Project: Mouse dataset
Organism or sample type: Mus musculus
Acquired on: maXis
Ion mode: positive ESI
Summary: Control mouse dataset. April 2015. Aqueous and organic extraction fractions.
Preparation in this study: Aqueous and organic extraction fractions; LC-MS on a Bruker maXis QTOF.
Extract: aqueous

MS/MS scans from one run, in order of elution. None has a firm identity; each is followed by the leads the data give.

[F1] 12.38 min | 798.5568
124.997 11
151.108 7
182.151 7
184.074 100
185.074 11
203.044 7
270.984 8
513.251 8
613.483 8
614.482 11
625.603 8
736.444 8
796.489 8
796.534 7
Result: Tentative composition C44H81NO9P+. A better scan would help confirm this.
Assigned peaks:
  614.482 = C39H67O3P+•

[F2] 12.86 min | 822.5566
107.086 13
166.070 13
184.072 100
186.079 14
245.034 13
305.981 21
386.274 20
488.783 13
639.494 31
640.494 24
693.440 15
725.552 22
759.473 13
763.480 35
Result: Tentatively the lipid PC 38:6;O (C46H80NO9P, [M+H]+). A better scan would help confirm this.
Assigned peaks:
  107.086 = C8H11+
  166.070 = C5H12NO5+
  245.034 = C13H10O3P+
  693.440 = C38H64NO8P+•

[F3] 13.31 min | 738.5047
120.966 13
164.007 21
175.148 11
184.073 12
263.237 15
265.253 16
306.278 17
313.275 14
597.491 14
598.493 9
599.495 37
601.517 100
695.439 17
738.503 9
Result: Tentative composition C41H73NO8P+. Likely class: Glycerophospholipids.
Assigned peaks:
  175.148 = C13H19+
  263.237 = C18H31O+
  265.253 = C18H33O+
  306.278 = C20H36NO+
  598.493 = C35H69NO4P+
  601.517 = C39H69O4+
  738.503 = precursor

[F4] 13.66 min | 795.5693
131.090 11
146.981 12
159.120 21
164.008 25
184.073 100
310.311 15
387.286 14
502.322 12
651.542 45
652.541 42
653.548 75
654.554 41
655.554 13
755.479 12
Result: Tentative composition C45H81NO8P+. Likely class: Glycerophospholipids. The selected precursor is its M+1 isotope peak.

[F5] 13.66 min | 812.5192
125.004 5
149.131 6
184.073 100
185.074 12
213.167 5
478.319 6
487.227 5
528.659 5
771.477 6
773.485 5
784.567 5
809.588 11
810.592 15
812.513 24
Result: Tentative composition C45H76NNaO8P+. This ion alone may not settle the call.
Assigned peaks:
  149.131 = C11H17+
  812.513 = precursor

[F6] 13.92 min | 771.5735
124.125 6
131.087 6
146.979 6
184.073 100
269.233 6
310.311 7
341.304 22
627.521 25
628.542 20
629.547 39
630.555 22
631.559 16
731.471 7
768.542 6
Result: Tentative composition C43H81NO8P+. The selected precursor is its M+1 isotope peak.
